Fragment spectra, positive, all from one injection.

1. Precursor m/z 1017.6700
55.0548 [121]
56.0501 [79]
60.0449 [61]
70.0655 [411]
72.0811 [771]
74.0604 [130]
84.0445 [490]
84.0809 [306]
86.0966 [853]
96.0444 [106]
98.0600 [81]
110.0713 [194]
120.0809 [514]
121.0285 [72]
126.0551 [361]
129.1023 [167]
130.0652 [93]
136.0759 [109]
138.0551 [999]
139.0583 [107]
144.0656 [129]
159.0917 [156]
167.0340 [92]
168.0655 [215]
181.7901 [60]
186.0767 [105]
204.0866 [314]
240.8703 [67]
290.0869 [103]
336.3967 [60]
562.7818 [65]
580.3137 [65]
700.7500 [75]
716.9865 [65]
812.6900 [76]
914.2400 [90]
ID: Low-mass fragments fit 138.0551 C7H8NO2+, 126.0551 C6H8NO2+, 120.0809 C8H10N+, 86.0966 C5H12N+, 84.0809 C5H10N+, 84.0445 C4H6NO+, 72.0811 C4H10N+, 70.0655 C4H8N+. Commonly read as 120.0809 (phenylalanine immonium), 86.0966 (leucine or isoleucine immonium), 84.0809 (lysine or pipecolate immonium), though other structures fit. Formula: undetermined. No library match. tR 248 s.

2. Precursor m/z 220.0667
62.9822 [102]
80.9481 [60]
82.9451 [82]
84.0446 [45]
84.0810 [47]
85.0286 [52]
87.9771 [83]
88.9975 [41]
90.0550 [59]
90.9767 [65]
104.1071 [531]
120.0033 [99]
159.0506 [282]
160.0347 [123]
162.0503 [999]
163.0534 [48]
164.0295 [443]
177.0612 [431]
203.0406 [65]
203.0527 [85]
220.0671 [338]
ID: Neutral losses: HNCO to 177.0612. Formula: undetermined. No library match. tR 16 s.

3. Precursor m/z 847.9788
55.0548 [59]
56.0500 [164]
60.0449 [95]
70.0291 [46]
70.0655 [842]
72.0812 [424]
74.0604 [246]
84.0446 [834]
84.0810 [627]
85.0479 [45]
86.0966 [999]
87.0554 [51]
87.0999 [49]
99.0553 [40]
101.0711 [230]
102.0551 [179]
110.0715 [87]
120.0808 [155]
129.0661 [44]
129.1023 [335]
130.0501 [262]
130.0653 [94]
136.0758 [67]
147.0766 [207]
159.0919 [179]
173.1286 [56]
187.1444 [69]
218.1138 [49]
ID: Low-mass fragments fit 130.0501 C5H8NO3+, 129.1023 C6H13N2O+, 86.0966 C5H12N+, 84.0810 C5H10N+, 84.0446 C4H6NO+, 74.0604 C3H8NO+, 72.0812 C4H10N+, 70.0655 C4H8N+. Commonly read as 86.0966 (leucine or isoleucine immonium), 84.0810 (lysine or pipecolate immonium), 84.0446 (glutamate or glutamine fragment), though other structures fit. Formula: undetermined. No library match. tR 247 s.

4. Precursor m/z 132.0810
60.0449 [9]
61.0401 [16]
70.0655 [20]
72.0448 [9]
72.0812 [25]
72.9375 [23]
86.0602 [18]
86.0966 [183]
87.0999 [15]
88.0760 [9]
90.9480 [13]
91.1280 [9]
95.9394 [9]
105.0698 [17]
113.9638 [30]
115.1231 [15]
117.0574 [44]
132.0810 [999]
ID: Ion formula probably C9H10N+. tR 153 s.

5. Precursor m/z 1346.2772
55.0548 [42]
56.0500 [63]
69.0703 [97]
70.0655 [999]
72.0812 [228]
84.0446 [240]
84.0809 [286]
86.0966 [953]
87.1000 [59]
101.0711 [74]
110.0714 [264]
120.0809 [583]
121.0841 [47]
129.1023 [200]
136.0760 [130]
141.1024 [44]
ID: Low-mass fragments fit 129.1023 C6H13N2O+, 120.0809 C8H10N+, 110.0714 C5H8N3+, 86.0966 C5H12N+, 84.0809 C5H10N+, 84.0446 C4H6NO+, 72.0812 C4H10N+, 70.0655 C4H8N+. Commonly read as 120.0809 (phenylalanine immonium), 110.0714 (histidine immonium), 86.0966 (leucine or isoleucine immonium), though other structures fit. Formula: undetermined. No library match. tR 223 s.

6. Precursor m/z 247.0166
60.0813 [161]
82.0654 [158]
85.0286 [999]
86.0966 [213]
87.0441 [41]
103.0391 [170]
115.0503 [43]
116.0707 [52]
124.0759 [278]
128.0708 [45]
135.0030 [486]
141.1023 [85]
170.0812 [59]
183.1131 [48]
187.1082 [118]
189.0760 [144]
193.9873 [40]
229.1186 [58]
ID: Formula: undetermined. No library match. tR 20 s.

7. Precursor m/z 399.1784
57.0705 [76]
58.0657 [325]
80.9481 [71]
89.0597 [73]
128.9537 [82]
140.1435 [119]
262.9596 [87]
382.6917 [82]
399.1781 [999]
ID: Ion formula probably C21H28NaO6+. Another ion of the same compound would help confirm this. tR 204 s.

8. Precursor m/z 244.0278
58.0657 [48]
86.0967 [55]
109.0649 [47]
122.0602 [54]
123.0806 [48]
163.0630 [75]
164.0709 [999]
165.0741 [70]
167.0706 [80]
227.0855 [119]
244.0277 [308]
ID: Neutral losses: SO3 to 164.0709. Low-mass fragments fit 122.0602 C7H8NO+. Ranked ion formulas (unconfirmed): C9H10NO5S+ (42% of fragment height). The first would be C9H9NO5S as [M+H]+. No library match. tR 134 s.

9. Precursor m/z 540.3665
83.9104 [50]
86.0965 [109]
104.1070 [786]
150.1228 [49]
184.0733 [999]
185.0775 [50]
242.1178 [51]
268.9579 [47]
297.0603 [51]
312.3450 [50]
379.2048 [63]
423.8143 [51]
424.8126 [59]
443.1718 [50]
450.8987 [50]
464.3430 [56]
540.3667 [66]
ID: Tentatively the lipid LPC 18:0;O (C26H54NO8P, [M+H]+). (p = 0.81). tR 257 s.

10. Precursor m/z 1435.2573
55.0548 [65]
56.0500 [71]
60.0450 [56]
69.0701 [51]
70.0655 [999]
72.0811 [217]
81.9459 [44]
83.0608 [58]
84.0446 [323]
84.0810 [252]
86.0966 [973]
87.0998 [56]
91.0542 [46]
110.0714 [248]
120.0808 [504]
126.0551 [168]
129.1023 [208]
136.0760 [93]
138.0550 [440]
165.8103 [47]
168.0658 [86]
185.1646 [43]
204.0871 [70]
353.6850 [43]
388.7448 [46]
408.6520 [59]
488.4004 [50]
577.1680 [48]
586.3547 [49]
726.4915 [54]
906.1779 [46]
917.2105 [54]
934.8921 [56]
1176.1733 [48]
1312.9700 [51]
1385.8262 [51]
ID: Low-mass fragments fit 138.0550 C7H8NO2+, 120.0808 C8H10N+, 110.0714 C5H8N3+, 86.0966 C5H12N+, 84.0810 C5H10N+, 84.0446 C4H6NO+, 72.0811 C4H10N+, 70.0655 C4H8N+. Commonly read as 120.0808 (phenylalanine immonium), 110.0714 (histidine immonium), 86.0966 (leucine or isoleucine immonium), though other structures fit. Formula: undetermined. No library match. tR 237 s.

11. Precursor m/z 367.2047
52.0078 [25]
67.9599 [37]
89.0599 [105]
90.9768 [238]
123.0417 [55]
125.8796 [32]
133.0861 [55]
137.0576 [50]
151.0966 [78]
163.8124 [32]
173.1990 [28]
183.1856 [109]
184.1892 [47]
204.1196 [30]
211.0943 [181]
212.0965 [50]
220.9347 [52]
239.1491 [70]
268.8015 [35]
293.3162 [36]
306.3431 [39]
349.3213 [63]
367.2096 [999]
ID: Low-mass fragments fit 151.0966 C6H15O4+, 133.0861 C6H13O3+, 89.0599 C4H9O2+. Commonly read as 133.0861 (polyethylene glycol unit), 89.0599 (polyethylene glycol unit), though other structures fit. Formula: undetermined. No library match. tR 267 s.

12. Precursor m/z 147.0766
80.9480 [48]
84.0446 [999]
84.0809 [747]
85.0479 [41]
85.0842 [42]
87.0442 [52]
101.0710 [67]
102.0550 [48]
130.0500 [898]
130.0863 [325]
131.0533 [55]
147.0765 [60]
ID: Neutral losses: NH3 to 130.0500. Likely Glutamine, NC(=O)CCC(N)C(=O)O (C5H10N2O3, [M+H]+). Likely class: Carboxylic acids and derivatives. (p = 0.89). tR 16 s.
Structure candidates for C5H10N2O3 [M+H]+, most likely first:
Glutamine, NC(=O)CCC(N)C(=O)O, p=0.89
not listed, p=0.11

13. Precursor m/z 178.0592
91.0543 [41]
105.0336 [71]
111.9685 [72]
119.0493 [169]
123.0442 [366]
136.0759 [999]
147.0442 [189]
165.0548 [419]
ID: Ion formula C6H9N3NaO2+; adduct and structure open. Another ion of the same compound would help confirm this. Much of the strong signal is not assigned to this ion. tR 19 s.

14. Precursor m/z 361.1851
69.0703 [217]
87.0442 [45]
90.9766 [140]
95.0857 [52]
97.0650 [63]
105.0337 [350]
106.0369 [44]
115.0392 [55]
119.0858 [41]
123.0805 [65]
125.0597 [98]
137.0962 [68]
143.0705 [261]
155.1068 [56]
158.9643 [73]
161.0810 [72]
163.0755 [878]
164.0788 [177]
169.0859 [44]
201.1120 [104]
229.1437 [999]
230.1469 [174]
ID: Neutral losses: C5H8O4 to 229.1437. Ion formula probably C17H29O8+. (p = 0.54). tR 221 s.

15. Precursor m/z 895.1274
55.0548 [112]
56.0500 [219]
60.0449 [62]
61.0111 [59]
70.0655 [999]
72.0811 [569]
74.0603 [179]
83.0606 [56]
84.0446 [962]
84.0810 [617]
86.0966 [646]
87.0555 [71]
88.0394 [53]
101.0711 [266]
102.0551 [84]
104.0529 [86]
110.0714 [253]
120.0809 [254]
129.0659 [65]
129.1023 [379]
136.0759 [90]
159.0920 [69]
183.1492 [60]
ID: Low-mass fragments fit 129.1023 C6H13N2O+, 120.0809 C8H10N+, 101.0711 C4H9N2O+, 86.0966 C5H12N+, 84.0810 C5H10N+, 84.0446 C4H6NO+, 72.0811 C4H10N+, 70.0655 C4H8N+. Commonly read as 120.0809 (phenylalanine immonium), 86.0966 (leucine or isoleucine immonium), 84.0810 (lysine or pipecolate immonium), though other structures fit. Formula: undetermined. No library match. tR 246 s.

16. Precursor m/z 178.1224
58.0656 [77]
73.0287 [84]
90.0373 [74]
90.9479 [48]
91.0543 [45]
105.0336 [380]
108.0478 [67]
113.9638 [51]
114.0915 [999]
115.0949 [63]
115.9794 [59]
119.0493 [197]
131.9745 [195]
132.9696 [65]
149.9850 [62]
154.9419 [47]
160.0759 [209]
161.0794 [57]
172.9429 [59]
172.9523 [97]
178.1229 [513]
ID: Neutral losses: C3H9N to 119.0493. C11H16NO+; most likely C11H15NO as [M+H]+. No structure assigned. A better scan would help confirm this. (p = 0.90). tR 31 s.
Structure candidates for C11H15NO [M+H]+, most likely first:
Rebemide, CCN(CC)C(=O)c1ccccc1, p=0.12
2-[ethyl(methyl)amino]-1-phenylethanone, CCN(C)CC(=O)c1ccccc1, p=0.04
not listed, p=0.84

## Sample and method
Species: Mus musculus
Acquired on: Q Exactive
Material: serum
Method: C18 positive mode DDA Q Exactive
Study: Maternal Infant Mouse Antibiotics
